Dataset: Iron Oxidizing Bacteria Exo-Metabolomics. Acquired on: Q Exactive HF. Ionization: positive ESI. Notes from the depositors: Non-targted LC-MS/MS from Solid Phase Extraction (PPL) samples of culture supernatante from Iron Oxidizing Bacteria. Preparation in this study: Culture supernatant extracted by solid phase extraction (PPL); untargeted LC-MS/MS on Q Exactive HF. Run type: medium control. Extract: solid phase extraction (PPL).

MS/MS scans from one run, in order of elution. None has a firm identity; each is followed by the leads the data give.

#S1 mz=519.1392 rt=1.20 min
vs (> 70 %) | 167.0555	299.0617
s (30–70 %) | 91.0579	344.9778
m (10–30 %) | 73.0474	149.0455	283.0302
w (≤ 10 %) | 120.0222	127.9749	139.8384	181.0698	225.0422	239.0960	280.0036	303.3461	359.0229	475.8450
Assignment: Reads as siloxane background ion. Estimated probability 0.95.

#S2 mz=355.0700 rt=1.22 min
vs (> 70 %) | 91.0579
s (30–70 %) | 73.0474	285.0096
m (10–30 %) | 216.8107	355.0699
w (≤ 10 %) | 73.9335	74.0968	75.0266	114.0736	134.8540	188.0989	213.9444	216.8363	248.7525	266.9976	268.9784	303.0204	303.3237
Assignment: Reads as siloxane background ion. Estimated probability 0.95.

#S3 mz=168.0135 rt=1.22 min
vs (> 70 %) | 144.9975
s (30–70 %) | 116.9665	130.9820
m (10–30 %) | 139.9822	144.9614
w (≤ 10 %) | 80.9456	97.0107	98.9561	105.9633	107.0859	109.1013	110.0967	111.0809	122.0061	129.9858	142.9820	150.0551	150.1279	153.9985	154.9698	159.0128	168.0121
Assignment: Reads as inorganic or metal-containing ion. Estimated probability 0.80.

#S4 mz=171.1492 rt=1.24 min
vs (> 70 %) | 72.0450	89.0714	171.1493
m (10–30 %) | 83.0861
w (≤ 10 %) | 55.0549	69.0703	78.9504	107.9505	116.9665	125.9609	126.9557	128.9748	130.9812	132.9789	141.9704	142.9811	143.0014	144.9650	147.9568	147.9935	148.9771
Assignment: Ion C9H19N2O+, likely [M+H]+ of C9H18N2O; structure open. Estimated probability 0.89.
Structure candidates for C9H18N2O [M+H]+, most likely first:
3-Cyclohexyl-1,1-dimethylurea, CN(C)C(=O)NC1CCCCC1: 15%
other: 85%
Peak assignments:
m/z 171.1493 C9H19N2O+ (precursor)
m/z 89.0714 C3H9N2O+
m/z 83.0861 C6H11+
m/z 72.0450 C3H6NO+
m/z 55.0549 C4H7+

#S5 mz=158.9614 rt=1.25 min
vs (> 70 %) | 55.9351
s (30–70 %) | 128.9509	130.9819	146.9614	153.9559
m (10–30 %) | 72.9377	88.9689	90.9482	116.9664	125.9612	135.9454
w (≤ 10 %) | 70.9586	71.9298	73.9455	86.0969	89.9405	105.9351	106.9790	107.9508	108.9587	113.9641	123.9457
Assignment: Reads as inorganic or metal-containing ion. Estimated probability 0.80.

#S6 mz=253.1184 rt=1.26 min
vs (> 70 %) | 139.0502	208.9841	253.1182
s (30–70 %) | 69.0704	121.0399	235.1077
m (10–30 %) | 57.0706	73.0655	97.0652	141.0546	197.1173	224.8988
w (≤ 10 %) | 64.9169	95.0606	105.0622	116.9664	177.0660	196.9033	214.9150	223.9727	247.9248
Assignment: Ion C12H17N2O4+, likely [M+H]+ of C12H16N2O4; structure open. Estimated probability 0.90.
Peak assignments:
m/z 253.1182 C12H17N2O4+ (precursor)
m/z 235.1077 C12H15N2O3+
m/z 197.1173 C11H17O3+
m/z 177.0660 C9H9N2O2+
m/z 139.0502 C6H7N2O2+
m/z 121.0399 C6H5N2O+
m/z 97.0652 C6H9O+
m/z 95.0606 C5H7N2+
m/z 73.0655 C4H9O+
m/z 69.0704 C5H9+
m/z 57.0706 C4H9+

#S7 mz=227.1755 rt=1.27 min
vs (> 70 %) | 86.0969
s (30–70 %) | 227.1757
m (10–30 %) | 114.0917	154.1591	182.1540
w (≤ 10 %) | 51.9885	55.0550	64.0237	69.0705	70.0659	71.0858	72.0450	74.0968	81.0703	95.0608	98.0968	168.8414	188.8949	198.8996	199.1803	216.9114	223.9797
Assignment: Tentatively Cyclo(L-leucyl-leucyl), CC(C)CC1NC(=O)C(CC(C)C)NC1=O or a related isomer (C12H22N2O2, [M+H]+). Class: Carboxylic acids and derivatives. Estimated probability 0.52.
Structure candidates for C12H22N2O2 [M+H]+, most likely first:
Cyclo(L-leucyl-leucyl), CC(C)CC1NC(=O)C(CC(C)C)NC1=O: 37%
Cyclo-(Leu-Ile), CCC(C)C1N=C(O)C(CC(C)C)N=C1O: 4%
other: 59%
Peak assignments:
m/z 227.1757 C12H23N2O2+ (precursor)
m/z 199.1803 C11H23N2O+
m/z 182.1540 C11H20NO+
m/z 154.1591 C10H20N+
m/z 114.0917 C6H12NO+
m/z 86.0969 C5H12N+
m/z 72.0450 C3H6NO+

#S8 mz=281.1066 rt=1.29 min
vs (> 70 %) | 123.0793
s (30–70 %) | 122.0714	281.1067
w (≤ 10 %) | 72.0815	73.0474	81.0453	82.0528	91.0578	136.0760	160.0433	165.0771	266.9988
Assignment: [M+H]+ of C12H16N4O2S; best candidate, uncertain: Cc1ncc(Cn2c(C)c(CCO)sc2=O)c(N)n1. Estimated probability 0.66.
Structure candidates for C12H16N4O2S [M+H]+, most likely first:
Cc1ncc(Cn2c(C)c(CCO)sc2=O)c(N)n1: 66%
other: 34%
Peak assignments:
m/z 281.1067 C12H17N4O2S+ (precursor)
m/z 165.0771 C7H9N4O+
m/z 123.0793 C6H9N3+•
m/z 122.0714 C6H8N3+
m/z 81.0453 C4H5N2+

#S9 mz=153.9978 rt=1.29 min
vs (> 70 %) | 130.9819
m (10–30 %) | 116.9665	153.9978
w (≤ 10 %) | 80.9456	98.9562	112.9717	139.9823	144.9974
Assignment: Reads as inorganic or metal-containing ion. Estimated probability 0.80.

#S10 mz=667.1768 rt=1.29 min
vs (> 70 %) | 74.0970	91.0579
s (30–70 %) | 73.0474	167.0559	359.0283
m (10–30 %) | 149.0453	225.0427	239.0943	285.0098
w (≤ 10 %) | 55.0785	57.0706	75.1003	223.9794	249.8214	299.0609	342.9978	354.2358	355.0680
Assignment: Reads as siloxane background ion. Estimated probability 0.95.

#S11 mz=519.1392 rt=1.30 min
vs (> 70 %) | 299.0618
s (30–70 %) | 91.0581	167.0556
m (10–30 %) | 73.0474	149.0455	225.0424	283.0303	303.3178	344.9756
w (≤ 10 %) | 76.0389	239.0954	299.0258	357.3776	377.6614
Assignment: Reads as siloxane background ion. Estimated probability 0.95.

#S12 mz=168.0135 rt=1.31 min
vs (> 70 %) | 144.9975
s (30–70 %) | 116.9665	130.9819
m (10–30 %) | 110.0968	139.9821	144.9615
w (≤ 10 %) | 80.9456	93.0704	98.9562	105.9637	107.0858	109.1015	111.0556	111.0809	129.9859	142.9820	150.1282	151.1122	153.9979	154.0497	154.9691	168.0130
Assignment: Reads as inorganic or metal-containing ion. Estimated probability 0.80.

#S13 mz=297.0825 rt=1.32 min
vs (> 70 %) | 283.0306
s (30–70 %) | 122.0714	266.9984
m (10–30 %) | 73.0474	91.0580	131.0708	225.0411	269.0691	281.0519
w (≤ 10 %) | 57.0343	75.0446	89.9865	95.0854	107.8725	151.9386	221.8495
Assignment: Reads as iron adduct ion (FeC10H25O4S+). Estimated probability 0.68.

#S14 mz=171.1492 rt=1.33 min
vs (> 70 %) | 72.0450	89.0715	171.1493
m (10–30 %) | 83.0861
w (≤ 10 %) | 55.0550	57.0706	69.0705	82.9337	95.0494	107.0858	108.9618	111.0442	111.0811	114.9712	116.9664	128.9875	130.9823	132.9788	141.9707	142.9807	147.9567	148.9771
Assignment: Ion C9H19N2O+, likely [M+H]+ of C9H18N2O; structure open. Estimated probability 0.89.
Structure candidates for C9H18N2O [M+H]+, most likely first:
3-Cyclohexyl-1,1-dimethylurea, CN(C)C(=O)NC1CCCCC1: 15%
other: 85%
Peak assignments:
m/z 171.1493 C9H19N2O+ (precursor)
m/z 89.0715 C3H9N2O+
m/z 83.0861 C6H11+
m/z 72.0450 C3H6NO+
m/z 55.0550 C4H7+

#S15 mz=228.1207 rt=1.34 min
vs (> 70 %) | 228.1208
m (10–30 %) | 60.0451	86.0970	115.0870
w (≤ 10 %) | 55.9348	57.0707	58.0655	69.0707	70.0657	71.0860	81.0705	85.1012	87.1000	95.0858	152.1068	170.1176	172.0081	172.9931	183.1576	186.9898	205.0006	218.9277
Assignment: Ion formula C9H19NNaO4+; adduct and structure open. Class: Fatty Acyls. This ion alone may not settle the call. Estimated probability 0.98.
Peak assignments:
m/z 228.1208 C9H19NNaO4+ (precursor)
m/z 170.1176 C9H16NO2+
m/z 152.1068 C9H14NO+
m/z 95.0858 C7H11+
m/z 86.0970 C5H12N+
m/z 85.1012 C6H13+
m/z 81.0705 C6H9+
m/z 71.0860 C5H11+
m/z 70.0657 C4H8N+
m/z 69.0707 C5H9+
m/z 60.0451 C2H6NO+
m/z 58.0655 C3H8N+
m/z 57.0707 C4H9+

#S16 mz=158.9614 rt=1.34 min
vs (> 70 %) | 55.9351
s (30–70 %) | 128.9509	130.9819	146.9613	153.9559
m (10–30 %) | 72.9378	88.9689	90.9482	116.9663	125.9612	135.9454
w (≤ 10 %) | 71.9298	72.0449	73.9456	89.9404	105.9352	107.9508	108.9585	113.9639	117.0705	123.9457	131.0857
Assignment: Reads as inorganic or metal-containing ion. Estimated probability 0.80.

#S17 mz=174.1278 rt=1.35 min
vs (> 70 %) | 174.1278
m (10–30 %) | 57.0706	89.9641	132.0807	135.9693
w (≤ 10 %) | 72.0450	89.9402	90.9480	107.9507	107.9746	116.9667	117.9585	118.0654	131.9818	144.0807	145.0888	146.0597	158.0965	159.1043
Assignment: Ion formula C12H16N+; adduct and structure open. Estimated probability 1.00.
Peak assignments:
m/z 174.1278 C12H16N+ (precursor)
m/z 159.1043 C11H13N+•
m/z 158.0965 C11H12N+
m/z 145.0888 C10H11N+•
m/z 144.0807 C10H10N+
m/z 132.0807 C9H10N+
m/z 118.0654 C8H8N+
m/z 57.0706 C4H9+

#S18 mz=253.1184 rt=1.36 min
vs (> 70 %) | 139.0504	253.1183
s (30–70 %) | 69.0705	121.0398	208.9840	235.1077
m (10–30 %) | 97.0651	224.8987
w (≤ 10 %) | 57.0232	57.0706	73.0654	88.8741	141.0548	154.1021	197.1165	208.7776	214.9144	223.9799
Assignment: Ion C12H17N2O4+, likely [M+H]+ of C12H16N2O4; structure open. Estimated probability 0.90.
Peak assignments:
m/z 253.1183 C12H17N2O4+ (precursor)
m/z 235.1077 C12H15N2O3+
m/z 139.0504 C6H7N2O2+
m/z 121.0398 C6H5N2O+
m/z 97.0651 C6H9O+
m/z 73.0654 C4H9O+
m/z 69.0705 C5H9+
m/z 57.0706 C4H9+

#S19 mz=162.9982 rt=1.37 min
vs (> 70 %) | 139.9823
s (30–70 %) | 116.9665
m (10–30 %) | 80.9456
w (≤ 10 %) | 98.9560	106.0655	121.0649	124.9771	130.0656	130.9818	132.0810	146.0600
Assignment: Reads as inorganic or metal-containing ion. Estimated probability 0.80.

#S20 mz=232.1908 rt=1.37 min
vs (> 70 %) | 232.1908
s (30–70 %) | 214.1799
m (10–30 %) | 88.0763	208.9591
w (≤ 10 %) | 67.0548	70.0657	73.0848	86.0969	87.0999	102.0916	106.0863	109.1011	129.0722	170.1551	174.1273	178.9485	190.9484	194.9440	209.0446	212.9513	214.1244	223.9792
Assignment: Ion formula C12H26NO3+; adduct and structure open.

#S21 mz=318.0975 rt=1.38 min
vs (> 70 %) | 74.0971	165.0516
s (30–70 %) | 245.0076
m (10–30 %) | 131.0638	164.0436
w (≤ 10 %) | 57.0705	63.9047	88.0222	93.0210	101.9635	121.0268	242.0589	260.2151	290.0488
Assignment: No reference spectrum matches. No confident formula. Low-mass fragments fit 74.0971 C4H12N+, 57.0705 C4H9+.

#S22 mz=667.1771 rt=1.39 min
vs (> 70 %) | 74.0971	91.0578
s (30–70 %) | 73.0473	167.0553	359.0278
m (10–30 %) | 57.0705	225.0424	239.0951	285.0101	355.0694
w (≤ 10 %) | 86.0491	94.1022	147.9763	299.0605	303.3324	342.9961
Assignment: Reads as siloxane background ion. Estimated probability 0.95.
